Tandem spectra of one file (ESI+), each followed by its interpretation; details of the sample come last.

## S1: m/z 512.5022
(256.2480 | 4.4) (256.2638 | 17.7)[C16H34NO+] (283.2488 | 4.7) (283.2653 | 9.3)[C18H35O2+] (283.2718 | 4.7) (495.4165 | 12.3) (512.5034 | 100.0)[C32H66NO3+ (precursor)]
Interpretation: Tentative composition C32H66NO3+. Observed at 2197 s.

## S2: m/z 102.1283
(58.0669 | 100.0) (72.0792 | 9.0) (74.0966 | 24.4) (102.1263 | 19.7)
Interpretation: Neutral losses: C2H4 to 74.0966. Small ions: 74.0966 C4H12N+. Observed at 2198 s.

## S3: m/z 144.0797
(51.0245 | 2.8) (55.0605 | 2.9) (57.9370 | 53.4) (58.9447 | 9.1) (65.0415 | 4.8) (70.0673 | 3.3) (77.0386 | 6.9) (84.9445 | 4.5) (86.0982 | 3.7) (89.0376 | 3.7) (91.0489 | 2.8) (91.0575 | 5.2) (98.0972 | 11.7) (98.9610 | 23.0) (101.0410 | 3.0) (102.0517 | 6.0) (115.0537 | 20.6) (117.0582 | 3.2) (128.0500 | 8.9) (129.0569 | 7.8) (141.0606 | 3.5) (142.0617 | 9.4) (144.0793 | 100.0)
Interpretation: Small ions: 128.0500 C9H6N+, 77.0386 C6H5+. Observed at 2198 s.

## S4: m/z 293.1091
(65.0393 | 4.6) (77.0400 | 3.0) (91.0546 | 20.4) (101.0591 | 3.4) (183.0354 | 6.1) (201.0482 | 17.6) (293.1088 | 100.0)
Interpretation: Composition C19H18OP+; not identified further. Observed at 2198 s.

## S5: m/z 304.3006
(58.0663 | 12.3)[C3H8N+] (65.0387 | 3.3)[C5H5+] (91.0549 | 40.1)[C7H7+] (113.0581 | 1.7) (212.2329 | 47.1) (304.2980 | 100.0)[C21H38N+ (precursor)]
Interpretation: Composition C21H38N+; not identified further. Observed at 2198 s.

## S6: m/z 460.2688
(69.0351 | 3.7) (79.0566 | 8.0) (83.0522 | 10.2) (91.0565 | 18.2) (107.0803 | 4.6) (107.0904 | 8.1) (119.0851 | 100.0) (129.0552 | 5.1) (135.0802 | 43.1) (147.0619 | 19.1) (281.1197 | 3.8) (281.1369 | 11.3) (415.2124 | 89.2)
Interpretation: Neutral losses: C2H7N to 415.2124. Small ions: 119.0851 C9H11+. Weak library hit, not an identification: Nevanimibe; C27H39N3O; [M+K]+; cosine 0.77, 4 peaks. Observed at 2198 s.

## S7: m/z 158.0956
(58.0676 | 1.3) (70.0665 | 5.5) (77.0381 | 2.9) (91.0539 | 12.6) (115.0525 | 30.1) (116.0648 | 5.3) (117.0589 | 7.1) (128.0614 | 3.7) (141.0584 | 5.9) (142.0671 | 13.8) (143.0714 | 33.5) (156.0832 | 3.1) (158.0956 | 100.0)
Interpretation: Tentative composition C11H12N+. The call may need more than this one scan. Observed at 2199 s.

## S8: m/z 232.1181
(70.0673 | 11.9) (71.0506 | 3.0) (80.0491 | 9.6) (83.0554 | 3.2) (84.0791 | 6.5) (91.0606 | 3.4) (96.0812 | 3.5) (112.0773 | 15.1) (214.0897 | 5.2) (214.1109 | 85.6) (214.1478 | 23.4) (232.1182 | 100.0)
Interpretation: Tentative composition C10H18NO5+. The call may need more than this one scan. Observed at 2199 s.

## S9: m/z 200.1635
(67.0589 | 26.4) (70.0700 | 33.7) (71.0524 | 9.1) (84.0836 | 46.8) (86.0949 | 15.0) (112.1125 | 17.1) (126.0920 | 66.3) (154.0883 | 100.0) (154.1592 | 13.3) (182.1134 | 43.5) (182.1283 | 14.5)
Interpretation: Tentative composition C11H22NO2+. Observed at 2200 s.

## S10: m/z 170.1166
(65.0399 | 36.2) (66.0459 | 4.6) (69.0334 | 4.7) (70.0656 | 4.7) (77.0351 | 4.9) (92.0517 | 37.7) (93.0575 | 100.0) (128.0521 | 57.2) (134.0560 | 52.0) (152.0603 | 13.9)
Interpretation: [M+H]+ of C9H15NO2; best candidate, uncertain: Diacetone acrylamide, C=CC(=O)NC(C)(C)CC(C)=O. Observed at 2201 s.

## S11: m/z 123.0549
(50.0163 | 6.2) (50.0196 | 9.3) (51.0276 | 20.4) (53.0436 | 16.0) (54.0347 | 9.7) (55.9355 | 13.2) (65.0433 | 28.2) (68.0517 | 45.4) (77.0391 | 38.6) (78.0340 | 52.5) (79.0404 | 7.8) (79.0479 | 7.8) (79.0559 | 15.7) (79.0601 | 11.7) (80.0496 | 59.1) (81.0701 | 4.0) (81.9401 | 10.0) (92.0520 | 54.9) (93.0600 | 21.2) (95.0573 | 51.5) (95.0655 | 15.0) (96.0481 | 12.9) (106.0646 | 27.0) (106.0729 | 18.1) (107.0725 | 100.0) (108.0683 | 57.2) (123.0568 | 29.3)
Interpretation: Likely formula C6H6N2O ([M+H]+, ion C6H7N2O+). Much of the strong signal is not assigned to this ion. Observed at 2203 s.

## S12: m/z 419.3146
(57.0708 | 19.0)[C4H9+] (71.0901 | 17.3) (85.1015 | 8.4)[C6H13+] (149.0232 | 100.0)[C8H5O3+]
Interpretation: Likely formula C26H42O4 ([M+H]+, ion C26H43O4+). Observed at 2204 s.
Chance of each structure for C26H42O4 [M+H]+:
- Diisononyl phthalate, CC(C)CCCCCCOC(=O)c1ccccc1C(=O)OCCCCCCC(C)C: 0.30
- Bis(3,5,5-trimethylhexyl) phthalate, CC(CCOC(=O)c1ccccc1C(=O)OCCC(C)CC(C)(C)C)CC(C)(C)C: 0.05
- bis(2,4-dimethylheptyl) benzene-1,2-dicarboxylate, CCCC(C)CC(C)COC(=O)c1ccccc1C(=O)OCC(C)CC(C)CCC: 0.03
- none of these: 0.62

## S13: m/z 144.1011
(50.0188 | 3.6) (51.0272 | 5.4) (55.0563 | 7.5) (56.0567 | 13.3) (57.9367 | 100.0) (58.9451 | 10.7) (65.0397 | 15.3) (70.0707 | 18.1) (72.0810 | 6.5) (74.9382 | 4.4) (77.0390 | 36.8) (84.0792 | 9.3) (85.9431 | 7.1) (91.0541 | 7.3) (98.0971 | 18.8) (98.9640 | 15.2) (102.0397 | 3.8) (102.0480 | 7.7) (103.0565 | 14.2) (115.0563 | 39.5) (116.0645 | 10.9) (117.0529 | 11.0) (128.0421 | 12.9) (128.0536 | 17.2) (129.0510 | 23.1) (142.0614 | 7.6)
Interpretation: Tentative composition C7H14NO2+. Observed at 2204 s.

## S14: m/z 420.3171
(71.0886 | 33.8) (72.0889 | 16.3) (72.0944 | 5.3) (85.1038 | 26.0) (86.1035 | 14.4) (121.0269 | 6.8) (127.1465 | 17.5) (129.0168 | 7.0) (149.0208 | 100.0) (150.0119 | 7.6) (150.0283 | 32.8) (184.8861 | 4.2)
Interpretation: Composition C26H43O4+; not identified further. The selected precursor is its M+1 isotope peak. Observed at 2207 s.

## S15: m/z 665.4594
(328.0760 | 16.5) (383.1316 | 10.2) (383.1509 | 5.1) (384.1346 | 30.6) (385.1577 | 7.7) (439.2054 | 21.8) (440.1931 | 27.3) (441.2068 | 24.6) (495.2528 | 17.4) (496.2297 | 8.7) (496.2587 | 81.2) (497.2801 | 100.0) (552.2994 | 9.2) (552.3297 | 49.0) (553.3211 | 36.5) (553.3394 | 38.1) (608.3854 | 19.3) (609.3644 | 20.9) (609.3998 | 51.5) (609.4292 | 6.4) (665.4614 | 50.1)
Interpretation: Tentative composition C42H64O4P+. The selected precursor is its M+2 isotope peak. Observed at 2226 s.

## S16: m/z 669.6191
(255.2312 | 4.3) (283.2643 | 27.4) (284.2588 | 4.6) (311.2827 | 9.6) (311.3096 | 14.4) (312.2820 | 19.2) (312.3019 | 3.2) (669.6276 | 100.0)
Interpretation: Composition C41H82NO5+; not identified further. The selected precursor is its M+1 isotope peak. Observed at 2226 s.

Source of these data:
Source given for the study: vinegar
Mass spectrometer: Agilent 5977B,  TripleTOF5600
Material: commercial vinegar
Study: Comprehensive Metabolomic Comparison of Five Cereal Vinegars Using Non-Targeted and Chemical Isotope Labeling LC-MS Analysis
Keywords: GC-MS, LC-MS
